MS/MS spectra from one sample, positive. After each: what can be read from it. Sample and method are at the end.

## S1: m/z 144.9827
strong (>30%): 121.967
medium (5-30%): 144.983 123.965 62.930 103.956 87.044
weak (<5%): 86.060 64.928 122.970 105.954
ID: Reads as inorganic or metal-containing ion. (p = 0.80). Eluted at 6.5 min.

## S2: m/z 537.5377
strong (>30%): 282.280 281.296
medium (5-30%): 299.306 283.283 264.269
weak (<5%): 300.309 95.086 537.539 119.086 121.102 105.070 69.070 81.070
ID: [M+H]+ of C34H68N2O2; a weak lead is N-[2-(hexadecanoylamino)ethyl]hexadecanamide, CCCCCCCCCCCCCCCC(=O)NCCNC(=O)CCCCCCCCCCCCCCC or something close to it. (p = 0.66). Eluted at 6.4 min.
Peaks:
  264.269 C18H34N+
  281.296 C18H37N2+
  282.280 C18H36NO+
  299.306 C18H39N2O+
  537.539 C34H69N2O2+ precursor
Possible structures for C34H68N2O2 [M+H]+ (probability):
  0.66 N-[2-(hexadecanoylamino)ethyl]hexadecanamide, CCCCCCCCCCCCCCCC(=O)NCCNC(=O)CCCCCCCCCCCCCCC
  0.34 none of these

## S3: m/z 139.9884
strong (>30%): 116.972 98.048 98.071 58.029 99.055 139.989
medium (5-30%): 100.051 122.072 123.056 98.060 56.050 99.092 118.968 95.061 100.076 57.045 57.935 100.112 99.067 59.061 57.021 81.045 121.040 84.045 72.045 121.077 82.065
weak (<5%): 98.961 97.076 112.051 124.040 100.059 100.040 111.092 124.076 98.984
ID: No confident match or formula. Eluted at 6.5 min.

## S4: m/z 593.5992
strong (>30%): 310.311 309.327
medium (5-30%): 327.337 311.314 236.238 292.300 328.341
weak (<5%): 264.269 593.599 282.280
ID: Likely CCCCCCCCCCCCCCCCCC(=O)NCCNC(=O)CCCCCCCCCCCCCCCCC or a close isomer (C38H76N2O2, [M+H]+). (p = 0.75). Eluted at 6.5 min.
Peaks:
  236.238 C16H30N+
  292.300 C20H38N+
  309.327 C20H41N2+
  310.311 C20H40NO+
  327.337 C20H43N2O+
  593.599 C38H77N2O2+ precursor
Possible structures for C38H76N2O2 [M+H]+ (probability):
  0.75 CCCCCCCCCCCCCCCCCC(=O)NCCNC(=O)CCCCCCCCCCCCCCCCC
  0.25 none of these

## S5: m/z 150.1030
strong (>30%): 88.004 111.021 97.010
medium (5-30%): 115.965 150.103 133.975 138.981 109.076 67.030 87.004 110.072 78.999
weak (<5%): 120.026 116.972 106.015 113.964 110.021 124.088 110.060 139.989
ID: Tentative composition C8H12N3+. This spectrum alone may not be enough to confirm it. Some main peaks are unassigned, so the spectrum may be mixed. Eluted at 6.6 min.

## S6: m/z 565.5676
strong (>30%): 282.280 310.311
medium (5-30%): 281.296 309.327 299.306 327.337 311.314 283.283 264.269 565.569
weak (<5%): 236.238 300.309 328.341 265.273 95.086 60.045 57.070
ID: Likely N-[2-(hexadecanoylamino)ethyl]octadecanamide, CCCCCCCCCCCCCCCCCC(=O)NCCNC(=O)CCCCCCCCCCCCCCC or a close isomer (C36H72N2O2, [M+H]+). Likely class: Fatty Acyls. (p = 0.73). Eluted at 6.4 min.
Peaks:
  236.238 C16H30N+
  264.269 C18H34N+
  281.296 C18H37N2+
  282.280 C18H36NO+
  299.306 C18H39N2O+
  309.327 C20H41N2+
  310.311 C20H40NO+
  327.337 C20H43N2O+
  565.569 C36H73N2O2+ precursor
Possible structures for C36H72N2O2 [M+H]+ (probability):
  0.73 N-[2-(hexadecanoylamino)ethyl]octadecanamide, CCCCCCCCCCCCCCCCCC(=O)NCCNC(=O)CCCCCCCCCCCCCCC
  0.27 none of these

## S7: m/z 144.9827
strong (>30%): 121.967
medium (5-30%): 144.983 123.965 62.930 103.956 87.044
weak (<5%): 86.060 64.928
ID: Reads as inorganic or metal-containing ion. (p = 0.80). Eluted at 6.4 min.

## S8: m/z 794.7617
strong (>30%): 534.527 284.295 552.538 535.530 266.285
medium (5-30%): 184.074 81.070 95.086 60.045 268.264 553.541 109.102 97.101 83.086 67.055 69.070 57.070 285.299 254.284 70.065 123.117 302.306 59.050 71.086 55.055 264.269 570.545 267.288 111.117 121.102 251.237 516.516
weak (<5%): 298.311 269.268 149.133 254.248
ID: C50H100NO5+; most likely C50H99NO5 as [M+H]+. No structure assigned. Likely class: Fatty Acyls. (p = 0.96). Eluted at 6.4 min.
Peaks:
  55.055 C4H7+
  57.070 C4H9+
  59.050 C3H7O+
  60.045 C2H6NO+
  67.055 C5H7+
  69.070 C5H9+
  70.065 C4H8N+
  71.086 C5H11+
  81.070 C6H9+
  83.086 C6H11+
  95.086 C7H11+
  97.101 C7H13+
  109.102 C8H13+
  111.117 C8H15+
  121.102 C9H13+
  123.117 C9H15+
  149.133 C11H17+
  184.074 C9H12O4+•
  251.237 C17H31O+
  254.248 C16H32NO+
  254.284 C17H36N+
  264.269 C18H34N+
  266.285 C18H36N+
  268.264 C17H34NO+
  284.295 C18H38NO+
  298.311 C19H40NO+
  302.306 C18H40NO2+
  534.527 C35H68NO2+
  552.538 C35H70NO3+
  570.545 C35H72NO4+
Possible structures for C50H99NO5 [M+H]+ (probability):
  0.18 CCCCCCCCCCCCCCCC(O)C(CO)NC(=O)CC(CCCCCCCCCCCCCC)OC(=O)CCCCCCCCCCCCCC
  0.03 CCCCCCCCCCCCCCCC(O)C(CO)NC(=O)CC(CCCCCCCCCCCC(C)C)OC(=O)CCCCCCCCCCCC(C)C (in silico)
  0.79 none of these

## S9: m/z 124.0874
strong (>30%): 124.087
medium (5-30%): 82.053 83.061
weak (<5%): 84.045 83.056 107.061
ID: C6H10N3+; most likely C6H9N3 as [M+H]+. No structure assigned. (p = 0.90). Eluted at 6.5 min.
Peaks:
  83.061 C4H7N2+ (C2H3N lost)
  107.061 C6H7N2+ (NH3 lost)
  124.087 C6H10N3+ precursor
Possible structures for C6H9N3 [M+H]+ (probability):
  0.05 6-methyl-7,7a-dihydro-1H-imidazo[1,2-b]pyrazole, CC1=NN2C=CNC2C1
  0.04 Ampyzine, CN(C)c1cnccn1
  0.04 N-(2H-pyrimidin-1-yl)ethanimine, CC=NN1C=CC=NC1
  0.87 none of these

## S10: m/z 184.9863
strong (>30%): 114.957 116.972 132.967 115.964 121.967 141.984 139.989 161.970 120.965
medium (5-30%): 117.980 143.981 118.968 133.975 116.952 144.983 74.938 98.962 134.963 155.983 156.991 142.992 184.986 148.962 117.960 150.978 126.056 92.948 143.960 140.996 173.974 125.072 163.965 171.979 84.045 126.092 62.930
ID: Reads as inorganic or metal-containing ion. (p = 0.80). Eluted at 6.4 min.

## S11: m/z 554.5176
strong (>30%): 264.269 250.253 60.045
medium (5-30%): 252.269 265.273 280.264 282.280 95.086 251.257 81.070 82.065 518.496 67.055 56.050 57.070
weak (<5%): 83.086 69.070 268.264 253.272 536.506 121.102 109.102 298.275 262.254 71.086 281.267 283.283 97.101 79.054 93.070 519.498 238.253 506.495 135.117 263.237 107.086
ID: Likely the lipid Cer 34:1;O3 (C34H67NO4, [M+H]+). (p = 0.84). Eluted at 6.5 min.
Peaks:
  56.050 C3H6N+
  57.070 C4H9+
  60.045 C2H6NO+
  67.055 C5H7+
  69.070 C5H9+
  81.070 C6H9+
  82.065 C5H8N+
  83.086 C6H11+
  95.086 C7H11+
  250.253 C17H32N+
  252.269 C17H34N+
  264.269 C18H34N+
  268.264 C17H34NO+
  280.264 C18H34NO+
  282.280 C18H36NO+
  518.496 C34H64NO2+ (2 H2O lost)
  536.506 C34H66NO3+ (H2O lost)

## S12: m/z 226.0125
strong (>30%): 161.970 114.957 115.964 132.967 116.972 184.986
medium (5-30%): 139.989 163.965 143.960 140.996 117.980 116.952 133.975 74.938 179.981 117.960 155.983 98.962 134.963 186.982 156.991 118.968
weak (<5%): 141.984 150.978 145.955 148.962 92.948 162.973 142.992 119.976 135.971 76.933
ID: Reads as inorganic or metal-containing ion. (p = 0.80). Eluted at 6.4 min.

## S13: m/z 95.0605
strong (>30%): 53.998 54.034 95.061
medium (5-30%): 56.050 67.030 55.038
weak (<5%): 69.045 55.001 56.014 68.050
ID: Composition C5H7N2+; not identified further. Eluted at 6.6 min.

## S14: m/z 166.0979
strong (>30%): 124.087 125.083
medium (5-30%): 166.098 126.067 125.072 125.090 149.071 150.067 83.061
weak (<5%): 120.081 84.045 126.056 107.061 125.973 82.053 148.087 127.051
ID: C8H12N3O+; most likely C8H11N3O as [M+H]+. No structure assigned. (p = 0.87). Eluted at 6.4 min.
Peaks:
  83.061 C4H7N2+ (C4H5NO lost)
  124.087 C6H10N3+ (C2H2O lost)
  125.072 C6H9N2O+ (C2H3N lost)
  126.067 C5H8N3O+ (C3H4 lost)
  149.071 C8H9N2O+ (NH3 lost)
  150.067 C7H8N3O+ (CH4 lost)
  166.098 C8H12N3O+ precursor
Possible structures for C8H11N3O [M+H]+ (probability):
  0.09 N-(2,5-dimethylpyrimidin-4-yl)acetamide, CC(=O)Nc1nc(C)ncc1C (in silico)
  0.04 CC(=O)Nc1cnc(C)nc1C (in silico)
  0.04 CC(=O)Nc1nc(C)cnc1C (in silico)
  0.83 none of these

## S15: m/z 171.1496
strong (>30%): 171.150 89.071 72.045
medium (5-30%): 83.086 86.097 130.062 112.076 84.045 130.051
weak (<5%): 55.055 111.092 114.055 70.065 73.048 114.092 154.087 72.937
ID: C9H19N2O+; most likely C9H18N2O as [M+H]+. No structure assigned. (p = 0.90). Eluted at 6.4 min.
Peaks:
  55.055 C4H7+ (C5H12N2O lost)
  72.045 C3H6NO+ (C6H13N lost)
  83.086 C6H11+ (C3H8N2O lost)
  84.045 C4H6NO+ (C5H13N lost)
  86.097 C5H12N+ (C4H7NO lost)
  89.071 C3H9N2O+ (C6H10 lost)
  112.076 C6H10NO+ (C3H9N lost)
  171.150 C9H19N2O+ precursor
Possible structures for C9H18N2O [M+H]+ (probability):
  0.45 3-Cyclohexyl-1,1-dimethylurea, CN(C)C(=O)NC1CCCCC1
  0.55 none of these

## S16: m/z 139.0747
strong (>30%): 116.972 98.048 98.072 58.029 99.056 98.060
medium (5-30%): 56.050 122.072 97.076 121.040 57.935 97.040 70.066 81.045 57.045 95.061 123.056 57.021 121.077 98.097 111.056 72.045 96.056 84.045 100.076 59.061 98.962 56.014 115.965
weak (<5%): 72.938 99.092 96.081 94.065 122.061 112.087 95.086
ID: Low-mass fragments fit 123.056 C6H7N2O+, 111.056 C5H7N2O+, 99.056 C4H7N2O+, 98.072 C4H8N3+, 98.060 C5H8NO+, 97.076 C5H9N2+, 97.040 C4H5N2O+, 96.056 C4H6N3+, 95.061 C5H7N2+, 84.045 C4H6NO+, 81.045 C4H5N2+, 72.045 C3H6NO+, 70.066 C4H8N+, 59.061 C2H7N2+. Eluted at 6.6 min.

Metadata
Source: Mus musculus
Acquired on: Q-Exactive
Preparation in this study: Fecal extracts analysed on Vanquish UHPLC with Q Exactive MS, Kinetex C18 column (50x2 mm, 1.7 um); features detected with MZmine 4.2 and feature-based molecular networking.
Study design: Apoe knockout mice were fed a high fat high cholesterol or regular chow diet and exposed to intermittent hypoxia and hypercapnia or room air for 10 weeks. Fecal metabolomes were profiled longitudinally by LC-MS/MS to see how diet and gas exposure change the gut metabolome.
This injection: genotype: Apoe knockout; material: feces
Data set: ApoEKO IHC mousegut
